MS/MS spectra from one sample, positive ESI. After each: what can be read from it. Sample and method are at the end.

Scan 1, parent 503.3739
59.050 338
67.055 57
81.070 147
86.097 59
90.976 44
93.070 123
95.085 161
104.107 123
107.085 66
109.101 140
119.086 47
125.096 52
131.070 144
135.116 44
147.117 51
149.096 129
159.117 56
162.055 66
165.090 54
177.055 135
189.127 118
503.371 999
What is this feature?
Low-mass fragments fit 159.117 C12H15+, 147.117 C11H15+, 135.116 C10H15+, 125.096 C8H13O+, 119.086 C9H11+, 109.101 C8H13+, 107.085 C8H11+, 104.107 C5H14NO+, 95.085 C7H11+, 93.070 C7H9+, 86.097 C5H12N+, 81.070 C6H9+, 67.055 C5H7+, 59.050 C3H7O+. Often a marker: 104.107 (choline), 86.097 (leucine or isoleucine immonium); isomers are possible. Observed at 304 s.

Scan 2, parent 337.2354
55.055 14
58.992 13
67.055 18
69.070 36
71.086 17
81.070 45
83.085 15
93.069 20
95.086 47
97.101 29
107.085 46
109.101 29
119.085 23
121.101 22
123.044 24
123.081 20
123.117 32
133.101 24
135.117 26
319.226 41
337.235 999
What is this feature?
Best ion formula, uncertain: C20H33O4+. A better scan would help confirm this. Observed at 306 s.
Annotated peaks: m/z 337.235 C20H33O4+ precursor; m/z 319.226 C20H31O3+; m/z 135.117 C10H15+; m/z 133.101 C10H13+; m/z 123.117 C9H15+; m/z 123.081 C8H11O+; m/z 123.044 C7H7O2+; m/z 121.101 C9H13+; m/z 119.085 C9H11+; m/z 109.101 C8H13+; m/z 107.085 C8H11+; m/z 97.101 C7H13+; m/z 95.086 C7H11+; m/z 93.069 C7H9+; m/z 83.085 C6H11+; m/z 81.070 C6H9+; m/z 71.086 C5H11+; m/z 69.070 C5H9+; m/z 67.055 C5H7+; m/z 55.055 C4H7+

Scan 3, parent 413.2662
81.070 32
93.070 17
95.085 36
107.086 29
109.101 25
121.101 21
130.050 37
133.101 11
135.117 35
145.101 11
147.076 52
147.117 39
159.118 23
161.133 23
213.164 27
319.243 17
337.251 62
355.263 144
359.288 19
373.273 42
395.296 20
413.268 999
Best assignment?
Ion C24H38NaO4+, likely [M+Na]+ of C24H38O4; structure open. Likely class: Steroids and steroid derivatives. Observed at 298 s.
Annotated peaks: m/z 413.268 C24H38NaO4+ precursor; m/z 355.263 C24H35O2+; m/z 319.243 C24H31+; m/z 213.164 C16H21+; m/z 161.133 C12H17+; m/z 159.118 C12H15+; m/z 147.117 C11H15+; m/z 145.101 C11H13+; m/z 135.117 C10H15+; m/z 133.101 C10H13+; m/z 121.101 C9H13+; m/z 109.101 C8H13+; m/z 107.086 C8H11+; m/z 95.085 C7H11+; m/z 93.070 C7H9+; m/z 81.070 C6H9+
Possible structures for C24H38O4 [M+Na]+ (probability): Apocholic acid, CC(CCC(=O)O)C1CCC2=C3CCC4CC(O)CCC4(C)C3CC(O)C21C, p=0.21; 3a,7k-chenodeoxy-cholic-acid, CC(CCC(=O)O)C1CCC2C3C(=O)CC4CC(O)CCC4(C)C3CCC12C, p=0.19; 6beta-Hydroxy-3-oxo-5beta-cholan-24-oic Acid, CC(CCC(=O)O)C1CCC2C3CC(O)C4CC(=O)CCC4(C)C3CCC12C, p=0.06; 3beta-Hydroxy-11-oxo-5beta-cholan-24-oic Acid, CC(CCC(=O)O)C1CCC2C3CCC4CC(O)CCC4(C)C3C(=O)CC12C, p=0.06; other, p=0.48

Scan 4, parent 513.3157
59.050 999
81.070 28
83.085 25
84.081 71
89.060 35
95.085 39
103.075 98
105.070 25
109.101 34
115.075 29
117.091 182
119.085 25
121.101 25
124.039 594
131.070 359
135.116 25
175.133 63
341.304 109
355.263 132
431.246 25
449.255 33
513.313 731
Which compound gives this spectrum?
Low-mass fragments fit 84.081 C5H10N+, 59.050 C3H7O+. Observed at 299 s.

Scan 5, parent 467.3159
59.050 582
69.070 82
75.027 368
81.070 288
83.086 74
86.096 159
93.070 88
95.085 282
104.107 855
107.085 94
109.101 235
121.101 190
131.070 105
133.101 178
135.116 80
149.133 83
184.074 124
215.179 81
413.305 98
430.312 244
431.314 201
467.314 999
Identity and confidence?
Low-mass fragments fit 149.133 C11H17+, 135.116 C10H15+, 133.101 C10H13+, 121.101 C9H13+, 109.101 C8H13+, 107.085 C8H11+, 104.107 C5H14NO+, 95.085 C7H11+, 93.070 C7H9+, 86.096 C5H12N+, 83.086 C6H11+, 81.070 C6H9+, 69.070 C5H9+, 59.050 C3H7O+. Often a marker: 104.107 (choline); isomers are possible. Observed at 305 s.

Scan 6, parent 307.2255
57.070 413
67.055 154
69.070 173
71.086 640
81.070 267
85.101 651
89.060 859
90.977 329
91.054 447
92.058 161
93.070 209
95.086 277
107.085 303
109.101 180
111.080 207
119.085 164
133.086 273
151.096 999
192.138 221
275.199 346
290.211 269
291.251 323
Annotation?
The ion is C19H31O3+. A better scan would help confirm this. Observed at 306 s.
Annotated peaks: m/z 275.199 C18H27O2+; m/z 119.085 C9H11+; m/z 111.080 C7H11O+; m/z 109.101 C8H13+; m/z 107.085 C8H11+; m/z 95.086 C7H11+; m/z 93.070 C7H9+; m/z 91.054 C7H7+; m/z 85.101 C6H13+; m/z 81.070 C6H9+; m/z 71.086 C5H11+; m/z 69.070 C5H9+; m/z 67.055 C5H7+; m/z 57.070 C4H9+

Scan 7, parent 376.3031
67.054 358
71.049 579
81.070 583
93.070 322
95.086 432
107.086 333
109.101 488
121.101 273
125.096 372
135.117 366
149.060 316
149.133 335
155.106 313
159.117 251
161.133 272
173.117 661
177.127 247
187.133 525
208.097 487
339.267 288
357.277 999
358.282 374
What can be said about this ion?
Best ion formula, uncertain: C20H42NO5+. A better scan would help confirm this. Observed at 300 s.
Annotated peaks: m/z 187.133 C10H19O3+; m/z 177.127 C12H17O+; m/z 173.117 C9H17O3+; m/z 161.133 C12H17+; m/z 159.117 C12H15+; m/z 155.106 C9H15O2+; m/z 149.133 C11H17+; m/z 149.060 C9H9O2+; m/z 135.117 C10H15+; m/z 125.096 C8H13O+; m/z 121.101 C9H13+; m/z 109.101 C8H13+; m/z 107.086 C8H11+; m/z 95.086 C7H11+; m/z 93.070 C7H9+; m/z 81.070 C6H9+; m/z 71.049 C4H7O+; m/z 67.054 C5H7+

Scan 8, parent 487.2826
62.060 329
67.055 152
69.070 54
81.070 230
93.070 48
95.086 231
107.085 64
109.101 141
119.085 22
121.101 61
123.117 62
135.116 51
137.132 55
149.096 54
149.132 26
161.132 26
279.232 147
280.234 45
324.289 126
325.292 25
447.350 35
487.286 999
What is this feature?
Low-mass fragments fit 161.132 C12H17+, 149.132 C11H17+, 137.132 C10H17+, 135.116 C10H15+, 123.117 C9H15+, 121.101 C9H13+, 119.085 C9H11+, 109.101 C8H13+, 107.085 C8H11+, 95.086 C7H11+, 93.070 C7H9+, 81.070 C6H9+, 69.070 C5H9+, 67.055 C5H7+, 62.060 C2H8NO+. Tentative formulas, best first: C24H43N2O6S+ 0.20. Observed at 304 s.

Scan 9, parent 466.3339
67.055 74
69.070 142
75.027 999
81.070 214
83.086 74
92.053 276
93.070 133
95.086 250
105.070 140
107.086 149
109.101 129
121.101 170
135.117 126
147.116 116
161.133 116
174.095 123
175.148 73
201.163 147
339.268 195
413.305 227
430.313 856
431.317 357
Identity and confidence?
Ion C27H48NO3S+, likely [M+H]+ of C27H47NO3S; structure open. Likely class: Steroids and steroid derivatives. Observed at 303 s.
Annotated peaks: m/z 430.313 C27H44NOS+; m/z 339.268 C24H35O+; m/z 201.163 C15H21+; m/z 175.148 C13H19+; m/z 174.095 C8H16NOS+; m/z 161.133 C12H17+; m/z 147.116 C11H15+; m/z 135.117 C10H15+; m/z 121.101 C9H13+; m/z 109.101 C8H13+; m/z 107.086 C8H11+; m/z 105.070 C8H9+; m/z 95.086 C7H11+; m/z 93.070 C7H9+; m/z 92.053 C3H10NS+; m/z 83.086 C6H11+; m/z 81.070 C6H9+; m/z 75.027 C3H7S+; m/z 69.070 C5H9+; m/z 67.055 C5H7+
Possible structures for C27H47NO3S [M+H]+ (probability): CSCCNC(=O)CCC(C)C1CCC2C3CCC4CC(O)CCC4(C)C3CC(O)C12C, p=0.16; CSCCNC(=O)CCC(C)C1CCC2C3C(O)CC4CC(O)CCC4(C)C3CCC12C, p=0.11; CSCCNC(=O)CCC(C)C1CCC2C3CC(O)C4CC(O)CCC4(C)C3CCC12C (in silico), p=0.03; other, p=0.70

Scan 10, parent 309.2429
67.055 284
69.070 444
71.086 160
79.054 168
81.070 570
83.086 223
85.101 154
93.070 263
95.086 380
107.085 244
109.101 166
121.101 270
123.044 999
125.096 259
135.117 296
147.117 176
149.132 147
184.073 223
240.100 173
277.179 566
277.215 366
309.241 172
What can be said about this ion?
Ion C19H33O3+, likely [M+H]+ of C19H32O3; structure open. Observed at 303 s.
Annotated peaks: m/z 309.241 C19H33O3+ precursor; m/z 277.215 C18H29O2+; m/z 149.132 C11H17+; m/z 147.117 C11H15+; m/z 135.117 C10H15+; m/z 125.096 C8H13O+; m/z 123.044 C7H7O2+; m/z 121.101 C9H13+; m/z 109.101 C8H13+; m/z 107.085 C8H11+; m/z 95.086 C7H11+; m/z 93.070 C7H9+; m/z 85.101 C6H13+; m/z 83.086 C6H11+; m/z 81.070 C6H9+; m/z 79.054 C6H7+; m/z 71.086 C5H11+; m/z 69.070 C5H9+; m/z 67.055 C5H7+

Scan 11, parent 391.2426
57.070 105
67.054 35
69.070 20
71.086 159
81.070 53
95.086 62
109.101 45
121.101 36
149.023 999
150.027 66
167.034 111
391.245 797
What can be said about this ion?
Low-mass fragments fit 95.086 C7H11+, 81.070 C6H9+, 71.086 C5H11+, 57.070 C4H9+. Observed at 304 s.

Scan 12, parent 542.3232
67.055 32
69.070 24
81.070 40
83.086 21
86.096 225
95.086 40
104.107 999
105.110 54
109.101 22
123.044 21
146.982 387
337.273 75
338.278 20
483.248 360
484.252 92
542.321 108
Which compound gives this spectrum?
Ion C26H50NNaO7P+, likely [M+Na]+ of C26H50NO7P; structure open. Likely class: Glycerophospholipids. Observed at 301 s.
Annotated peaks: m/z 542.321 C26H50NNaO7P+ precursor; m/z 483.248 C23H41NaO7P+; m/z 337.273 C21H37O3+; m/z 146.982 C2H5NaO4P+; m/z 104.107 C5H14NO+; m/z 95.086 C7H11+; m/z 86.096 C5H12N+

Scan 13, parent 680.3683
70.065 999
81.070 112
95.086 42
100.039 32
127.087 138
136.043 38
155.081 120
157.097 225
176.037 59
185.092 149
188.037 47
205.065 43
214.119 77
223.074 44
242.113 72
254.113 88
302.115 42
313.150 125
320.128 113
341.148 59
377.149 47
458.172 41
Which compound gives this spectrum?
Ion C33H54N5O8S+, likely [M+H]+ of C33H53N5O8S; structure open. This ion alone may not settle the call. Observed at 301 s.
Annotated peaks: m/z 458.172 C18H28N5O7S+; m/z 377.149 C14H25N4O6S+; m/z 254.113 C11H16N3O4+; m/z 242.113 C10H16N3O4+; m/z 214.119 C9H16N3O3+; m/z 188.037 C7H10NO3S+; m/z 185.092 C8H13N2O3+; m/z 176.037 C6H10NO3S+; m/z 157.097 C7H13N2O2+; m/z 155.081 C7H11N2O2+; m/z 127.087 C6H11N2O+; m/z 95.086 C7H11+; m/z 81.070 C6H9+; m/z 70.065 C4H8N+

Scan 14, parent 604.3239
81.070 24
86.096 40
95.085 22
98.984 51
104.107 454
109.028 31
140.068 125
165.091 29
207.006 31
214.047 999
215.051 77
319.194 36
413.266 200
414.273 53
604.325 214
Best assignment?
Ion C34H47NNaO7+, likely [M+Na]+ of C34H47NO7; structure open. Observed at 302 s.
Annotated peaks: m/z 604.325 C34H47NNaO7+ precursor; m/z 214.047 C10H9NNaO3+; m/z 140.068 C5H11NNaO2+; m/z 104.107 C5H14NO+; m/z 86.096 C5H12N+
Possible structures for C34H47NO7 [M+Na]+ (probability): CC(CCC(=O)O)C1CCC2C3C(O)CC4CC(OC(=O)CC5C(=O)Nc6ccccc65)CCC4(C)C3CC(O)C12C (in silico), p=0.17; other, p=0.83

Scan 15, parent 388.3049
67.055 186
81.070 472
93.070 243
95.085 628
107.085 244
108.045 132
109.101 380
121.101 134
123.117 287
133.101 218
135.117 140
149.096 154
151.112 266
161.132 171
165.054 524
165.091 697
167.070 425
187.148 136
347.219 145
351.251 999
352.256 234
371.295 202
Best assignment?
Low-mass fragments fit 161.132 C12H17+, 149.096 C10H13O+, 135.117 C10H15+, 133.101 C10H13+, 123.117 C9H15+, 121.101 C9H13+, 109.101 C8H13+, 108.045 C6H6NO+, 107.085 C8H11+, 95.085 C7H11+, 93.070 C7H9+, 81.070 C6H9+, 67.055 C5H7+. Tentative formulas, best first: C21H42NO5+ 0.39. Observed at 305 s.

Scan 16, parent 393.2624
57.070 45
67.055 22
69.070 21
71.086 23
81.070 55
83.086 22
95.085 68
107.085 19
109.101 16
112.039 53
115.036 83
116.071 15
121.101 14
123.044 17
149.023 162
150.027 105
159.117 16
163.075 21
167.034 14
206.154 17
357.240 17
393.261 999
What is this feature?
Ion C21H38NaO5+, likely [M+Na]+ of C21H38O5; structure open. Observed at 302 s.
Annotated peaks: m/z 393.261 C21H38NaO5+ precursor; m/z 163.075 C10H11O2+; m/z 159.117 C12H15+; m/z 123.044 C7H7O2+; m/z 121.101 C9H13+; m/z 115.036 C3H8NaO3+; m/z 109.101 C8H13+; m/z 107.085 C8H11+; m/z 95.085 C7H11+; m/z 83.086 C6H11+; m/z 81.070 C6H9+; m/z 71.086 C5H11+; m/z 69.070 C5H9+; m/z 67.055 C5H7+; m/z 57.070 C4H9+

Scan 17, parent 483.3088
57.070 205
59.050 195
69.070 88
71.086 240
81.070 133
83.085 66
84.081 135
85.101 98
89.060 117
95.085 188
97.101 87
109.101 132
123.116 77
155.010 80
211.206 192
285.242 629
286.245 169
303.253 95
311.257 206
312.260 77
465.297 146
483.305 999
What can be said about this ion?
Precursor loses H2O to 465.297. Low-mass fragments fit 123.116 C9H15+, 109.101 C8H13+, 97.101 C7H13+, 95.085 C7H11+, 89.060 C4H9O2+, 85.101 C6H13+, 84.081 C5H10N+, 83.085 C6H11+, 81.070 C6H9+, 71.086 C5H11+, 69.070 C5H9+, 59.050 C3H7O+, 57.070 C4H9+. Often a marker: 89.060 (polyethylene glycol unit), 84.081 (lysine or pipecolate immonium); isomers are possible. Observed at 306 s.

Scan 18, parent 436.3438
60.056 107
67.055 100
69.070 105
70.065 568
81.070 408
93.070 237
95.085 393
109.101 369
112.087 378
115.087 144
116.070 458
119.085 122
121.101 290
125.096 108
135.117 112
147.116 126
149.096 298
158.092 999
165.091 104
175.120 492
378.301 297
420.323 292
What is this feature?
Best ion formula, uncertain: C26H46NO4+. A better scan would help confirm this. Observed at 299 s.
Annotated peaks: m/z 420.323 C26H44O4+•; m/z 378.301 C23H40NO3+; m/z 165.091 C10H13O2+; m/z 149.096 C10H13O+; m/z 147.116 C11H15+; m/z 135.117 C10H15+; m/z 125.096 C8H13O+; m/z 121.101 C9H13+; m/z 119.085 C9H11+; m/z 116.070 C5H10NO2+; m/z 109.101 C8H13+; m/z 95.085 C7H11+; m/z 93.070 C7H9+; m/z 81.070 C6H9+; m/z 70.065 C4H8N+; m/z 69.070 C5H9+; m/z 67.055 C5H7+

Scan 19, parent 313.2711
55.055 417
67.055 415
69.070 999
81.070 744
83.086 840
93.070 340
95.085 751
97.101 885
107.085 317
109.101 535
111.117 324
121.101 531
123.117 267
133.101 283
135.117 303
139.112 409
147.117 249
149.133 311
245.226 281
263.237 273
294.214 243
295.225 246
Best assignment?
Likely the lipid FA 18:1;O methyl ester (C19H36O3, [M+H]+). Observed at 303 s.
Annotated peaks: m/z 263.237 C18H31O+; m/z 245.226 C18H29+; m/z 149.133 C11H17+; m/z 147.117 C11H15+; m/z 139.112 C9H15O+; m/z 135.117 C10H15+; m/z 133.101 C10H13+; m/z 123.117 C9H15+; m/z 121.101 C9H13+; m/z 111.117 C8H15+; m/z 109.101 C8H13+; m/z 107.085 C8H11+; m/z 97.101 C7H13+; m/z 95.085 C7H11+; m/z 93.070 C7H9+; m/z 83.086 C6H11+; m/z 81.070 C6H9+; m/z 69.070 C5H9+; m/z 67.055 C5H7+; m/z 55.055 C4H7+

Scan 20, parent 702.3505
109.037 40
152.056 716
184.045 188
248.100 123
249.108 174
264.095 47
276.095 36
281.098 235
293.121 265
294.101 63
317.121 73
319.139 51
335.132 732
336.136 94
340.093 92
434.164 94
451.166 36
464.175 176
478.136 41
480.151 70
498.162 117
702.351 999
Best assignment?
Ion C33H53N5NaO8S+, likely [M+Na]+ of C33H53N5O8S; structure open. Observed at 300 s.
Annotated peaks: m/z 702.351 C33H53N5NaO8S+ precursor; m/z 480.151 C18H27N5NaO7S+; m/z 249.108 C9H17N2O6+; m/z 109.037 C3H6N2NaO+

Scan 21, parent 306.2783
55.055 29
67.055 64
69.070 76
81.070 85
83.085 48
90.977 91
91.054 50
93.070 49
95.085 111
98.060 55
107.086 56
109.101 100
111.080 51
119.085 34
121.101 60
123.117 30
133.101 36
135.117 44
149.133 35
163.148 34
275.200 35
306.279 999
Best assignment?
Best ion formula, uncertain: C20H36NO+. Observed at 302 s.
Annotated peaks: m/z 306.279 C20H36NO+ precursor; m/z 163.148 C12H19+; m/z 149.133 C11H17+; m/z 135.117 C10H15+; m/z 133.101 C10H13+; m/z 123.117 C9H15+; m/z 121.101 C9H13+; m/z 119.085 C9H11+; m/z 111.080 C7H11O+; m/z 109.101 C8H13+; m/z 107.086 C8H11+; m/z 98.060 C5H8NO+; m/z 95.085 C7H11+; m/z 93.070 C7H9+; m/z 91.054 C7H7+; m/z 83.085 C6H11+; m/z 81.070 C6H9+; m/z 69.070 C5H9+; m/z 67.055 C5H7+; m/z 55.055 C4H7+

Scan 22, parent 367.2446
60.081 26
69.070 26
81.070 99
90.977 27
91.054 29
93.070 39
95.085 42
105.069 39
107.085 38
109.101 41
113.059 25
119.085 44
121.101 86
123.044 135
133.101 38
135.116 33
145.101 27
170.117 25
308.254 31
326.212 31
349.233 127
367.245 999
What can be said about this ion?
Best ion formula, uncertain: C19H36NaO5+. This ion alone may not settle the call. Observed at 302 s.
Annotated peaks: m/z 367.245 C19H36NaO5+ precursor; m/z 349.233 C19H34NaO4+; m/z 145.101 C11H13+; m/z 135.116 C10H15+; m/z 133.101 C10H13+; m/z 123.044 C7H7O2+; m/z 121.101 C9H13+; m/z 119.085 C9H11+; m/z 113.059 C6H9O2+; m/z 109.101 C8H13+; m/z 107.085 C8H11+; m/z 105.069 C8H9+; m/z 95.085 C7H11+; m/z 93.070 C7H9+; m/z 91.054 C7H7+; m/z 81.070 C6H9+; m/z 69.070 C5H9+

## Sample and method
Sample origin: Mus musculus
Mass spectrometer: Q Exactive
Material: feces
Strain: C57BL/6N
Method: C18 UHPLC, Q Exactive, positive mode
Title: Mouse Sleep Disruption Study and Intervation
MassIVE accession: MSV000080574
